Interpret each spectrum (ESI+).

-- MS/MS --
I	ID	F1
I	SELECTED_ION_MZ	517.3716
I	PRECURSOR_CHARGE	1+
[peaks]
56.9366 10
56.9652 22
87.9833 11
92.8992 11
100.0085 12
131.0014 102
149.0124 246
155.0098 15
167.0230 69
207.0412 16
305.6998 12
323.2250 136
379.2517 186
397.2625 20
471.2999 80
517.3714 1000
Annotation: Ion formula C26H54NaO8+; adduct and structure open. Another ion of the same compound would help confirm this. Retention 419 s.

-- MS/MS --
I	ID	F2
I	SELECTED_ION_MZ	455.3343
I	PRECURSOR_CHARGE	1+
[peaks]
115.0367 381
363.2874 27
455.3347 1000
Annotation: Ion C24H48NaO6+, likely [M+Na]+ of C24H48O6; structure open. Retention 420 s.
Peak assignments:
  115.0367 = C3H8NaO3+
  363.2874 = C21H40NaO3+ loss of C3H8O3
  455.3347 = C24H48NaO6+ (precursor)

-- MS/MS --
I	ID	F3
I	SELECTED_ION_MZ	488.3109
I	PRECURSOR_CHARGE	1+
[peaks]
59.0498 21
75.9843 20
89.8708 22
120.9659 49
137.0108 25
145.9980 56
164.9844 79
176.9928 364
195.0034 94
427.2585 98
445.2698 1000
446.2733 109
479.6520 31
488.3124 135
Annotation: Probably LPE O-18:1, C23H48NO6P, as [M+Na]+. Retention 420 s.
Peak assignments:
  145.9980 = C2H6NNaO3P+
  176.9928 = C3H7NaO5P+
  195.0034 = C3H9NaO6P+
  427.2585 = C21H41NaO5P+ loss of C2H7NO
  445.2698 = C21H43NaO6P+ loss of C2H5N
  488.3124 = C23H48NNaO6P+ (precursor)

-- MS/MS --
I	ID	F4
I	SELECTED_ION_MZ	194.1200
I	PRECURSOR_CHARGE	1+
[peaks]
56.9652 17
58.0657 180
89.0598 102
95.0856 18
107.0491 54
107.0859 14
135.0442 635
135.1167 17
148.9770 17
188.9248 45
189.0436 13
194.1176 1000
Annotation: Ion C11H16NO2+, likely [M+H]+ of C11H15NO2; structure open. Retention 422 s.
Peak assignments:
  58.0657 = C3H8N+
  107.0491 = C7H7O+ loss of C4H9NO
  135.0442 = C8H7O2+ loss of C3H9N
  194.1176 = C11H16NO2+ (precursor)
Ranked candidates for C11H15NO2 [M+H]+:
  Butyl 4-aminobenzoate, CCCCOC(=O)c1ccc(N)cc1 29%
  pentyl pyridine-4-carboxylate, CCCCCOC(=O)c1ccncc1 7%
  other 64%

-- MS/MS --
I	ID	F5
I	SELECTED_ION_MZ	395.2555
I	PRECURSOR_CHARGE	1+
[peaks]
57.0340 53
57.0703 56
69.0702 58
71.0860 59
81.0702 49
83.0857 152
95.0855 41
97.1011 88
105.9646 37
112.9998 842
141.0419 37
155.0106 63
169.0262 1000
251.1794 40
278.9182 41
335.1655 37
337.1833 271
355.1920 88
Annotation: Tentatively the lipid LPA O-16:1 (C19H39O6P, [M+H]+). A better scan would help confirm this. Retention 422 s.
Peak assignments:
  57.0340 = C3H5O+
  57.0703 = C4H9+
  69.0702 = C5H9+
  71.0860 = C5H11+
  81.0702 = C6H9+
  83.0857 = C6H11+
  95.0855 = C7H11+
  97.1011 = C7H13+
  112.9998 = CH6O4P+
  155.0106 = C3H8O5P+
  169.0262 = C4H10O5P+

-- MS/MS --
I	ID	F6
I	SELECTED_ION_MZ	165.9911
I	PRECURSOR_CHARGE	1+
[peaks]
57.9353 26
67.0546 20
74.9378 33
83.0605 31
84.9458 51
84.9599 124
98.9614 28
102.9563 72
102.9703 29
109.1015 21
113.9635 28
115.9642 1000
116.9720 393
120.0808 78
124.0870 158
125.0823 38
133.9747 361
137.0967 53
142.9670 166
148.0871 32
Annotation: Likely inorganic or metal-containing ion. Retention 424 s.

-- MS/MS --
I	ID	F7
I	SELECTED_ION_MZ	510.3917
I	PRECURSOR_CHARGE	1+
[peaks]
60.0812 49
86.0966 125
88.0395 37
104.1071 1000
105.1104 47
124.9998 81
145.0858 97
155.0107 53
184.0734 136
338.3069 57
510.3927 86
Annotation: Ion C26H57NO6P+, likely [M+H]+ of C26H56NO6P; structure open. Likely class: Glycerophospholipids. Retention 424 s.
Peak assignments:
  60.0812 = C3H10N+
  86.0966 = C5H12N+
  104.1071 = C5H14NO+
  124.9998 = C2H6O4P+
  145.0858 = C7H13O3+
  155.0107 = C3H8O5P+
  184.0734 = C5H15NO4P+
  510.3927 = C26H57NO6P+ (precursor)

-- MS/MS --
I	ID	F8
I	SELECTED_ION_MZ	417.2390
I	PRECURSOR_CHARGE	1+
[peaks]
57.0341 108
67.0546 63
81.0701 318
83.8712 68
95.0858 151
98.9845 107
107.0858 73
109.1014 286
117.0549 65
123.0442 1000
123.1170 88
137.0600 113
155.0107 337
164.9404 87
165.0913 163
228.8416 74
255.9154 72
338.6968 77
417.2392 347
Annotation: Low-mass fragments fit 123.1170 C9H15+, 123.0442 C7H7O2+, 117.0549 C5H9O3+, 109.1014 C8H13+, 107.0858 C8H11+, 95.0858 C7H11+, 81.0701 C6H9+, 67.0546 C5H7+, 57.0341 C3H5O+. Tentative formulas, best first: C21H38O6P+ (score 0.25, explains 80%). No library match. Retention 425 s.

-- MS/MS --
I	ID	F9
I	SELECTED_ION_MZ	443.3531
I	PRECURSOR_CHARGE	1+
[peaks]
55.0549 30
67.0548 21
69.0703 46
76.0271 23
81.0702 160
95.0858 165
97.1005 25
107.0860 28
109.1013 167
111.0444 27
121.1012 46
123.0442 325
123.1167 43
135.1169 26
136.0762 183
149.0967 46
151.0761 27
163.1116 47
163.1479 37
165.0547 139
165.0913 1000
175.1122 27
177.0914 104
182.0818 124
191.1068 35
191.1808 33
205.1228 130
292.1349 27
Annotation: Tentative composition C29H47O3+. Retention 426 s.
Peak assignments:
  69.0703 = C5H9+
  81.0702 = C6H9+
  95.0858 = C7H11+
  109.1013 = C8H13+
  121.1012 = C9H13+
  123.0442 = C7H7O2+
  123.1167 = C9H15+
  149.0967 = C10H13O+
  163.1116 = C11H15O+
  165.0547 = C9H9O3+
  165.0913 = C10H13O2+
  177.0914 = C11H13O2+
  205.1228 = C13H17O2+
Ranked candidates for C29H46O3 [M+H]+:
  CC(C)=CCCC(C)=CCCC(C)=CCCC(C)(O)CCc1c(C)c(C)c(O)c(O)c1C 11%
  CC(C)=CCCC(C)=CCCC(C)=CCCC(C)(O)CCc1c(C)c(O)c(C)c(C)c1O 10%
  CC(C)=CCCC(C)=CCCC(C)=CCCC(C)(O)CCc1c(C)c(C)c(C)c(O)c1O 10%
  CCC(C)=CCCC(C)=CCCC(C)=CCC(C)(O)CCc1c(C)c(O)c(C)c(C)c1O 4%
  other 65%

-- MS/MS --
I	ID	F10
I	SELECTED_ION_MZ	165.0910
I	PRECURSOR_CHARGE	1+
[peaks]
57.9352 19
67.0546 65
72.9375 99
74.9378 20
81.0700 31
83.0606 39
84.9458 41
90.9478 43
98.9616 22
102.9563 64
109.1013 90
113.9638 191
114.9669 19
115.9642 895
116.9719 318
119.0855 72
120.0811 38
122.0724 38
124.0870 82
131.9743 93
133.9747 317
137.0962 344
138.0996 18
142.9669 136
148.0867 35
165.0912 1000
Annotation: Ion C10H13O2+, likely [M+H]+ of C10H12O2; structure open. Much of the strong signal is not assigned to this ion. Retention 428 s.

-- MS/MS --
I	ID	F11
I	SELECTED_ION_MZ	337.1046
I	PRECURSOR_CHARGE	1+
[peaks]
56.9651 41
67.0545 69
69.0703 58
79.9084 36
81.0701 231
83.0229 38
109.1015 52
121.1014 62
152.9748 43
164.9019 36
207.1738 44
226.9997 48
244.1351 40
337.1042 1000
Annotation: Tentative composition C18H18NaO5+. Retention 429 s.
Peak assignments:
  67.0545 = C5H7+
  69.0703 = C5H9+
  81.0701 = C6H9+
  109.1015 = C8H13+
  121.1014 = C9H13+
  337.1042 = C18H18NaO5+ (precursor)

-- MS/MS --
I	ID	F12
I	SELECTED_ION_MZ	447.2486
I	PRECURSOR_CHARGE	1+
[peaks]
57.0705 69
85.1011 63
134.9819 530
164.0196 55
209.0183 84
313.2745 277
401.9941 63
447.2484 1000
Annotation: [M+Na]+ of C20H41O7P; a weak lead is CCCCCCCCCCCCCCCC(=O)OCC(O)COP(=O)(O)OC or something close to it. Likely class: Glycerophospholipids. Retention 430 s.
Peak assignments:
  57.0705 = C4H9+
  85.1011 = C6H13+
  134.9819 = CH5NaO4P+
  209.0183 = C4H11NaO6P+
  313.2745 = C19H37O3+
  447.2484 = C20H41NaO7P+ (precursor)
Ranked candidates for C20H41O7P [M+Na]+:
  CCCCCCCCCCCCCCCC(=O)OCC(O)COP(=O)(O)OC 56%
  CCCCCCCCCCCCCCCC(=O)OC(CO)COP(=O)(O)OC (in silico) 5%
  other 39%

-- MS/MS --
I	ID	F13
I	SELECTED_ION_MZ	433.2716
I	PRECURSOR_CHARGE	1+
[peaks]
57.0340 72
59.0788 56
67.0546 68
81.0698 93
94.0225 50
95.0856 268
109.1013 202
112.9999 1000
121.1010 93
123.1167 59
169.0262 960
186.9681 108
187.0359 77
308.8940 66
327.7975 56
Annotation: Low-mass fragments fit 123.1167 C9H15+, 121.1010 C9H13+, 109.1013 C8H13+, 95.0856 C7H11+, 81.0698 C6H9+, 67.0546 C5H7+, 57.0340 C3H5O+. No confident formula. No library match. Retention 431 s.

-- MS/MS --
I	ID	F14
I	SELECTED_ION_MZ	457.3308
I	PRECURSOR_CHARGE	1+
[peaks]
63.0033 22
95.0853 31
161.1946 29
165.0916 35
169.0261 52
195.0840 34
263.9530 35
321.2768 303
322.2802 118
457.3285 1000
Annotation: Low-mass fragments fit 165.0916 C10H13O2+, 95.0853 C7H11+. No confident formula. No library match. Retention 432 s.

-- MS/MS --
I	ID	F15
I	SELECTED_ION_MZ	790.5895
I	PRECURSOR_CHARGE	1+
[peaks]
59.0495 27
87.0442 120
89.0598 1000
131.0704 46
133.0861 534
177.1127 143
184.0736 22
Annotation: Tentative composition C39H84NO14+. Retention 433 s.
Peak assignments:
  87.0442 = C4H7O2+
  89.0598 = C4H9O2+
  131.0704 = C6H11O3+
  133.0861 = C6H13O3+
  177.1127 = C8H17O4+
Ranked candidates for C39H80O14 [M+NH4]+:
  CCCCCCCCCCCCCOCCOCCOCCOCCOCCOCCOCCOCCOCCOCCOCCOCCOCCO 47%
  other 53%

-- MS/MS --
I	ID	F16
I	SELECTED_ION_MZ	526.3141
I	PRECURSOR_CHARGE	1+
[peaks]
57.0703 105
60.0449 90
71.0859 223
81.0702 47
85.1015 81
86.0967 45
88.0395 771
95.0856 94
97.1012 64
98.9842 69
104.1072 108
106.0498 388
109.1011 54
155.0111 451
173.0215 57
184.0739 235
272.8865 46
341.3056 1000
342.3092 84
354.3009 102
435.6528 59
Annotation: Tentatively the lipid LPS 18:0 (C24H48NO9P, [M+H]+). Retention 434 s.
Peak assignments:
  57.0703 = C4H9+
  60.0449 = C2H6NO+
  71.0859 = C5H11+
  81.0702 = C6H9+
  85.1015 = C6H13+
  86.0967 = C5H12N+
  88.0395 = C3H6NO2+
  95.0856 = C7H11+
  97.1012 = C7H13+
  98.9842 = H4O4P+
  104.1072 = C5H14NO+
  106.0498 = C3H8NO3+
  109.1011 = C8H13+
  155.0111 = C3H8O5P+
  173.0215 = C3H10O6P+
  184.0739 = C5H15NO4P+
  341.3056 = C21H41O3+
  354.3009 = C21H40NO3+

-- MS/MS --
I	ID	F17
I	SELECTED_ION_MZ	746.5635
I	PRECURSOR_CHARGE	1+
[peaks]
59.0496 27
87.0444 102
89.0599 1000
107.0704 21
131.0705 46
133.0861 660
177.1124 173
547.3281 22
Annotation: Ion C37H80NO13+, likely [M+NH4]+ of C37H76O13; structure open. Likely class: Organooxygen compounds. Retention 435 s.
Peak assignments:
  87.0444 = C4H7O2+
  89.0599 = C4H9O2+
  131.0705 = C6H11O3+
  133.0861 = C6H13O3+
  177.1124 = C8H17O4+
Ranked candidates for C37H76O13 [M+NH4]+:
  CCCCCCCCCCCCCOCCOCCOCCOCCOCCOCCOCCOCCOCCOCCOCCOCCO 46%
  CC(C)CCCCCCCCCCOCCOCCOCCOCCOCCOCCOCCOCCOCCOCCOCCOCCO 4%
  other 50%

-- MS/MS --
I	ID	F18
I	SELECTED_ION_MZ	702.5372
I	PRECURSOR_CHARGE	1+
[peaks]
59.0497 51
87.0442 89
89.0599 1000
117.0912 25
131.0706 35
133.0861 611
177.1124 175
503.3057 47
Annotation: Ion C35H76NO12+, likely [M+NH4]+ of C35H72O12; structure open. Likely class: Organooxygen compounds. Retention 436 s.
Peak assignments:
  59.0497 = C3H7O+
  87.0442 = C4H7O2+
  89.0599 = C4H9O2+
  133.0861 = C6H13O3+
  177.1124 = C8H17O4+
  503.3057 = C22H47O12+
Ranked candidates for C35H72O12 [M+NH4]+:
  CCCCCCCCCCCCCOCCOCCOCCOCCOCCOCCOCCOCCOCCOCCOCCO 46%
  CC(C)CCCCCCCCCCOCCOCCOCCOCCOCCOCCOCCOCCOCCOCCOCCO 4%
  other 50%

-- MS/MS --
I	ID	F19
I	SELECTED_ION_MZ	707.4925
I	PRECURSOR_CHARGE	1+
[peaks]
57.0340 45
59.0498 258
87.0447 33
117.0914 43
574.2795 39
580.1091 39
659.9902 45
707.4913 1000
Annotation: Ion C35H72NaO12+, likely [M+Na]+ of C35H72O12; structure open. Likely class: Organooxygen compounds. Another ion of the same compound would help confirm this. Retention 436 s.
Peak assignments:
  57.0340 = C3H5O+
  59.0498 = C3H7O+
  87.0447 = C4H7O2+
  117.0914 = C6H13O2+
  707.4913 = C35H72NaO12+ (precursor)

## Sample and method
Sample origin: Mus musculus
MS platform: Q Exactive
Material: caecum
Extract: methanol-water (1:1)
Method: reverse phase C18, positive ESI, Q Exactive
Study: ABX 3D Mouse Plates 1-16
Keywords: 3DMouse
